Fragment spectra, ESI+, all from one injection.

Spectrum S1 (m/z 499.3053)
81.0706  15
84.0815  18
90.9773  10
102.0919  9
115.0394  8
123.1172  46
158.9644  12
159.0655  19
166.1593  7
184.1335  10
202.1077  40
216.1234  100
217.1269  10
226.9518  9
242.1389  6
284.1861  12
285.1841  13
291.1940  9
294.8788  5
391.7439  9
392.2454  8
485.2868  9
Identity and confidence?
By mass alone: 166.1593 C11H20N+, 123.1172 C9H15+, 115.0394 C5H7O3+, 102.0919 C5H12NO+, 84.0815 C5H10N+, 81.0706 C6H9+. Commonly read as 84.0815 (lysine or pipecolate immonium), though other structures fit. Retention time: 54 s. CE 27.5.

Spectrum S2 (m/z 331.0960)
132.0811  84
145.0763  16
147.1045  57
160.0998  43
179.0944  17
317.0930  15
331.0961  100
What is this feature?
Tentative formulas, best first: C16H16ClN4O2+ (98% of fragment height); C13H19N2O6S+ (90% of fragment height). The first would be C16H15ClN4O2 as [M+H]+. Assuming C16H16ClN4O2+: assigned ions: 145.0763 C9H9N2+, 132.0811 C9H10N+. Retention time: 54 s. CE 27.5.

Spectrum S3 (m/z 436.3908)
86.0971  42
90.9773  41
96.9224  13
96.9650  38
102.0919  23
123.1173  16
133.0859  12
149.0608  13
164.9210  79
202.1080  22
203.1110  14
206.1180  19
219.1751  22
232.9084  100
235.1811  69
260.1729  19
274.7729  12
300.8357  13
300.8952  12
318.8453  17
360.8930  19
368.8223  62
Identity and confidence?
By mass alone: 123.1173 C9H15+, 102.0919 C5H12NO+, 86.0971 C5H12N+. Commonly read as 86.0971 (leucine or isoleucine immonium), though other structures fit. Retention time: 60 s. CE 27.5.

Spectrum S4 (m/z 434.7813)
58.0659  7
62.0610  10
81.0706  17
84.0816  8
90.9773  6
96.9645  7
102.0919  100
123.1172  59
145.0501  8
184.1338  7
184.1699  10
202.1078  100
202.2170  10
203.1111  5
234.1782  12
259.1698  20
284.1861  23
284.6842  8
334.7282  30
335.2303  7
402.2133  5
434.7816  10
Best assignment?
By mass alone: 145.0501 C6H9O4+, 123.1172 C9H15+, 102.0919 C5H12NO+, 84.0816 C5H10N+, 81.0706 C6H9+. Retention time: 61 s. CE 27.5.

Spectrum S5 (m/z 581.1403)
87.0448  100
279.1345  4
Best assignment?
Best ion formula, uncertain: C23H26ClN6O10+. Confidence 0.72. Retention time: 78 s. CE 27.5.
Fragment ions: 87.0448: C4H7O2+

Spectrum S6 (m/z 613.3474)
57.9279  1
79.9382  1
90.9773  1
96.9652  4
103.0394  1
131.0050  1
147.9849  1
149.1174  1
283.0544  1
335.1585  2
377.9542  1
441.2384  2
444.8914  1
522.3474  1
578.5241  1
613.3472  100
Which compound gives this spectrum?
By mass alone: 149.1174 C7H17O3+, 103.0394 C4H7O3+. Retention time: 111 s. CE 27.5.

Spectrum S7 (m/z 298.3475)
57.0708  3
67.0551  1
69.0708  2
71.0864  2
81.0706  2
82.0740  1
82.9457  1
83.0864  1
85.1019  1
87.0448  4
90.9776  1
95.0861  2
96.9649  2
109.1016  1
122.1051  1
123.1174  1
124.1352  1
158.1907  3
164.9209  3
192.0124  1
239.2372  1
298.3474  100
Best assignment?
Best ion formula, uncertain: C20H44N+. Retention time: 164 s. CE 27.5.

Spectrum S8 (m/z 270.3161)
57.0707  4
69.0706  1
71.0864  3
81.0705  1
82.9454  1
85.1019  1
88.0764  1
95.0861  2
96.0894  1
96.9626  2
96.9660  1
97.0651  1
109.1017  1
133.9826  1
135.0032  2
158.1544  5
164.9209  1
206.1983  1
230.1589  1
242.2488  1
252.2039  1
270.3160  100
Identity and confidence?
Best ion formula, uncertain: C18H40N+. Possibly formed in the source. Retention time: 173 s. CE 27.5.

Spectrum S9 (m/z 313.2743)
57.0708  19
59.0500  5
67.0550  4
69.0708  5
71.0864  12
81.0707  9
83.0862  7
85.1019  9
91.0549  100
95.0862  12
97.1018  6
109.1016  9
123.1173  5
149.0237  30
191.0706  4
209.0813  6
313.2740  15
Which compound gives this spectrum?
A weak lead: MG 16:0, C19H38O4, [M+H-H2O]+. Confidence 0.55. The spectrum may be mixed. Retention time: 379 s. CE 27.5.
Fragment ions: 57.0708: C4H9+; 59.0500: C3H7O+; 67.0550: C5H7+; 69.0708: C5H9+; 71.0864: C5H11+; 81.0707: C6H9+; 83.0862: C6H11+; 85.1019: C6H13+; 91.0549: C7H7+; 95.0862: C7H11+; 97.1018: C7H13+; 109.1016: C8H13+; 123.1173: C9H15+; 313.2740: C19H37O3+ (precursor)

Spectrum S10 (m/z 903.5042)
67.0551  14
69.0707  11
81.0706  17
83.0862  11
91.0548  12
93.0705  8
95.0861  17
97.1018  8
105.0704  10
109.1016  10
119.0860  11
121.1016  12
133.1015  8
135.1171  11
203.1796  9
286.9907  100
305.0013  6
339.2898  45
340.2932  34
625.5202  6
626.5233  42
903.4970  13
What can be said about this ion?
By mass alone: 135.1171 C10H15+, 133.1015 C10H13+, 121.1016 C9H13+, 119.0860 C9H11+, 109.1016 C8H13+, 105.0704 C8H9+, 97.1018 C7H13+, 95.0861 C7H11+, 93.0705 C7H9+, 91.0548 C7H7+, 83.0862 C6H11+, 81.0706 C6H9+, 69.0707 C5H9+. The spectrum may be mixed. Retention time: 493 s. CE 27.5.

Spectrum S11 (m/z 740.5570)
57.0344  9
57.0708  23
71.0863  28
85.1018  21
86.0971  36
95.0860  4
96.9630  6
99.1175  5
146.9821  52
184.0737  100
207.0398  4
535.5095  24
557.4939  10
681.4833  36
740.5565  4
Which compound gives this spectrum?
Best ion formula, uncertain: C40H80NNaO7P+. Confidence 0.88. Retention time: 651 s. CE 27.5.
Fragment ions: 57.0344: C3H5O+; 57.0708: C4H9+; 71.0863: C5H11+; 85.1018: C6H13+; 86.0971: C5H12N+; 95.0860: C7H11+; 99.1175: C7H15+; 146.9821: C2H5NaO4P+; 207.0398: C5H13NaO5P+; 740.5565: C40H80NNaO7P+ (precursor)

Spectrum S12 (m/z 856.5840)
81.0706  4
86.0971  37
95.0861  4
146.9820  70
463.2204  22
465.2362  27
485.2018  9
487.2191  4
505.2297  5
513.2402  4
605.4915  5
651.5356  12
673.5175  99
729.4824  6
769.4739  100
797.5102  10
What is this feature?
Composition C48H84NNaO8P+; not identified further. Class: Glycerophospholipids. Confidence 0.96. Retention time: 653 s. CE 27.5.
Fragment ions: 81.0706: C6H9+; 86.0971: C5H12N+; 95.0861: C7H11+; 146.9820: C2H5NaO4P+; 513.2402: C27H39NaO6P+; 797.5102: C45H75NaO8P+

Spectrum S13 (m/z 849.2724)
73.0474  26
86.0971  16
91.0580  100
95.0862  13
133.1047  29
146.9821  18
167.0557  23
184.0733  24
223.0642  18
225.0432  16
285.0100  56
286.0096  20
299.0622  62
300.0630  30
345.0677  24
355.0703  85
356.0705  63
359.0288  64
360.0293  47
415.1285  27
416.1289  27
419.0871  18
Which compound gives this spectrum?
Reads as siloxane background ion. Confidence 0.95. Retention time: 709 s. CE 27.5.

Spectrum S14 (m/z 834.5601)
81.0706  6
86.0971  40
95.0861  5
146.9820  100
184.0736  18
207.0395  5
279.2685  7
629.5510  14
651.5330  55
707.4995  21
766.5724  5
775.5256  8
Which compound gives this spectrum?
By mass alone: 95.0861 C7H11+, 86.0971 C5H12N+, 81.0706 C6H9+. The spectrum may be mixed. Retention time: 715 s. CE 27.5.

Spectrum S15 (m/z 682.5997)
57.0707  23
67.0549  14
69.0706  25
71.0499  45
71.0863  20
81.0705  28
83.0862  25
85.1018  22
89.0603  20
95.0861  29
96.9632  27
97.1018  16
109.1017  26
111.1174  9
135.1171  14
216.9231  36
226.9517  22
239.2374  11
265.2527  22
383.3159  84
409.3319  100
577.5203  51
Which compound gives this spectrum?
Best ion formula, uncertain: C41H80NO6+. Retention time: 933 s. CE 27.5.
Fragment ions: 57.0707: C4H9+; 67.0549: C5H7+; 69.0706: C5H9+; 71.0499: C4H7O+; 71.0863: C5H11+; 81.0705: C6H9+; 83.0862: C6H11+; 85.1018: C6H13+; 95.0861: C7H11+; 97.1018: C7H13+; 109.1017: C8H13+; 111.1174: C8H15+; 135.1171: C10H15+; 239.2374: C16H31O+; 265.2527: C18H33O+; 383.3159: C23H43O4+; 409.3319: C25H45O4+; 577.5203: C37H69O4+

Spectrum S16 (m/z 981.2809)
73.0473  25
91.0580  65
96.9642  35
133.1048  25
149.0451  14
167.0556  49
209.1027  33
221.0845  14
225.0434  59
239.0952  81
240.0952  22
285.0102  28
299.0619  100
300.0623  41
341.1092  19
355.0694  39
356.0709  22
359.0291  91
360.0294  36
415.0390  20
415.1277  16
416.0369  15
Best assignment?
Reads as siloxane background ion. Confidence 0.95. Retention time: 1001 s. CE 27.5.

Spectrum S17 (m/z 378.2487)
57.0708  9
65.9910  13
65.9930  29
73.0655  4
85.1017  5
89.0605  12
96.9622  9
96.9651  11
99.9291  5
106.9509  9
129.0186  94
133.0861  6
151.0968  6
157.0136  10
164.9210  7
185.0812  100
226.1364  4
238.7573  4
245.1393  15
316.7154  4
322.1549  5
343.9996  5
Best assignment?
[M+NH4]+ of C18H32O7; best candidate, uncertain: Tributyl citrate, CCCCOC(=O)CC(O)(CC(=O)OCCCC)C(=O)OCCCC. Class: Carboxylic acids and derivatives. Confidence 0.70. Retention time: 1027 s. CE 27.5.
Possible structures for C18H32O7 [M+NH4]+ (probability): 70% Tributyl citrate, CCCCOC(=O)CC(O)(CC(=O)OCCCC)C(=O)OCCCC; 5% tris(2-methylpropyl) 2-hydroxypropane-1,2,3-tricarboxylate, CC(C)COC(=O)CC(O)(CC(=O)OCC(C)C)C(=O)OCC(C)C; 3% dibutyl 2-(1-butylperoxyethenyl)-2-hydroxybutanedioate, C=C(OOCCCC)C(O)(CC(=O)OCCCC)C(=O)OCCCC; 22% other
Fragment ions: 57.0708: C4H9+; 73.0655: C4H9O+; 85.1017: C6H13+; 89.0605: C4H9O2+; 129.0186: C5H5O4+; 133.0861: C6H13O3+; 151.0968: C6H15O4+; 157.0136: C6H5O5+; 185.0812: C9H13O4+; 245.1393: C12H21O5+

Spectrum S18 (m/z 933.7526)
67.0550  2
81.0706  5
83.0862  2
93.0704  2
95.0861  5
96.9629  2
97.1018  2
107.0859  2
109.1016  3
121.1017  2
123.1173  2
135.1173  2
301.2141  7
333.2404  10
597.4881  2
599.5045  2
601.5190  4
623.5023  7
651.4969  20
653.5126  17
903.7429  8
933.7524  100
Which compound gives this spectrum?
Mass differences fit CH2O to 903.7429. By mass alone: 135.1173 C10H15+, 123.1173 C9H15+, 121.1017 C9H13+, 109.1016 C8H13+, 107.0859 C8H11+, 97.1018 C7H13+, 95.0861 C7H11+, 93.0704 C7H9+, 83.0862 C6H11+, 81.0706 C6H9+, 67.0550 C5H7+. Retention time: 1065 s. CE 27.5.

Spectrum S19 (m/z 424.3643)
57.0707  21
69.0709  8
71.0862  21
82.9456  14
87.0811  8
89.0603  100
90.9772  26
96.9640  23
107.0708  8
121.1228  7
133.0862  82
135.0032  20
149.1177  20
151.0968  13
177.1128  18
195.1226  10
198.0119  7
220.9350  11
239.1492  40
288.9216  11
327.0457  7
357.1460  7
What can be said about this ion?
[M+NH4]+ of C22H46O6; probably Laureth-5, CCCCCCCCCCCCOCCOCCOCCOCCOCCO or a near isomer. Class: Organooxygen compounds. Confidence 0.88. Retention time: 1164 s. CE 27.5.
Possible structures for C22H46O6 [M+NH4]+ (probability): 28% Laureth-5, CCCCCCCCCCCCOCCOCCOCCOCCOCCO; 11% CCCCCCCCCCC(C)OCCOCCOCCOCCOCCO; 61% other
Fragment ions: 57.0707: C4H9+; 69.0709: C5H9+; 71.0862: C5H11+; 87.0811: C5H11O+; 107.0708: C4H11O3+; 149.1177: C7H17O3+; 151.0968: C6H15O4+; 195.1226: C8H19O5+; 239.1492: C10H23O6+

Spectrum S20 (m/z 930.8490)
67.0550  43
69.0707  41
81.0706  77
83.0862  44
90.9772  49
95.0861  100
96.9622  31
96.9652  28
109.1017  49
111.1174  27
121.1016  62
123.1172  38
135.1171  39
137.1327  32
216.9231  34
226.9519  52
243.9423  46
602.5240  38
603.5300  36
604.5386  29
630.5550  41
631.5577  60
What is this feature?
Best ion formula, uncertain: C59H112NO6+. Confidence 0.81. Retention time: 1295 s. CE 27.5.
Fragment ions: 67.0550: C5H7+; 69.0707: C5H9+; 81.0706: C6H9+; 83.0862: C6H11+; 95.0861: C7H11+; 109.1017: C8H13+; 111.1174: C8H15+; 121.1016: C9H13+; 123.1172: C9H15+; 135.1171: C10H15+; 137.1327: C10H17+; 631.5577: C40H73NO4+•

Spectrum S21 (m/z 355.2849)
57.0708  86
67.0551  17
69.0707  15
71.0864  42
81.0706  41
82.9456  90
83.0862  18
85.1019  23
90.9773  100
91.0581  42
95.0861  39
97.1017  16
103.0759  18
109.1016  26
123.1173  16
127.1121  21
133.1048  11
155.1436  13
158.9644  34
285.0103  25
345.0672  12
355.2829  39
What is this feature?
Composition C21H39O4+; not identified further. Possibly formed in the source. Confidence 0.98. Retention time: 1327 s. CE 27.5.
Fragment ions: 57.0708: C4H9+; 67.0551: C5H7+; 69.0707: C5H9+; 71.0864: C5H11+; 81.0706: C6H9+; 83.0862: C6H11+; 85.1019: C6H13+; 95.0861: C7H11+; 97.1017: C7H13+; 103.0759: C5H11O2+; 109.1016: C8H13+; 123.1173: C9H15+; 127.1121: C8H15O+; 155.1436: C10H19O+; 355.2829: C21H39O4+ (precursor)

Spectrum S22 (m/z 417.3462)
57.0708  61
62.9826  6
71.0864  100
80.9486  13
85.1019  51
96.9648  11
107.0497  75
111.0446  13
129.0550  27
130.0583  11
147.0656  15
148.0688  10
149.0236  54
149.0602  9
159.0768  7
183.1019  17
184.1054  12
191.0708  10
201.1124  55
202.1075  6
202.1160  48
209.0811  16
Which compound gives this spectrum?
Best ion formula, uncertain: C24H46N2NaO2+. This ion alone may not settle the call. Confidence 0.76. Retention time: 1414 s. CE 27.5.
Fragment ions: 57.0708: C4H9+; 71.0864: C5H11+; 85.1019: C6H13+; 107.0497: C7H7O+; 111.0446: C6H7O2+; 149.0602: C9H9O2+

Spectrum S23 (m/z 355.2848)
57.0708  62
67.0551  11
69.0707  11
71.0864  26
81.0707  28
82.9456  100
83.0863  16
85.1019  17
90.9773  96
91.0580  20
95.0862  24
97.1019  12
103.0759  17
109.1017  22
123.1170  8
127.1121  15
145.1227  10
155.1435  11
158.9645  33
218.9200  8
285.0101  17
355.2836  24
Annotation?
Composition C21H39O4+; not identified further. Possibly formed in the source. Confidence 0.98. The spectrum may be mixed. Retention time: 1760 s. CE 27.5.
Fragment ions: 57.0708: C4H9+; 67.0551: C5H7+; 69.0707: C5H9+; 71.0864: C5H11+; 81.0707: C6H9+; 83.0863: C6H11+; 85.1019: C6H13+; 95.0862: C7H11+; 97.1019: C7H13+; 103.0759: C5H11O2+; 109.1017: C8H13+; 123.1170: C9H15+; 127.1121: C8H15O+; 145.1227: C8H17O2+; 155.1435: C10H19O+; 355.2836: C21H39O4+ (precursor)

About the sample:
Sample origin: Homo sapiens
Acquired on: Thermo Q Exactive Orbitrap
This injection: material: adipose tissue; clinical group: healthy; extract: acetonitrile phase (polar lipids); sample source: Gluteal WAT; chromatography: Reversed phase; Thermo Accucore C18 (150 x 2.1mm,2.6um); extraction phase: ACN
Data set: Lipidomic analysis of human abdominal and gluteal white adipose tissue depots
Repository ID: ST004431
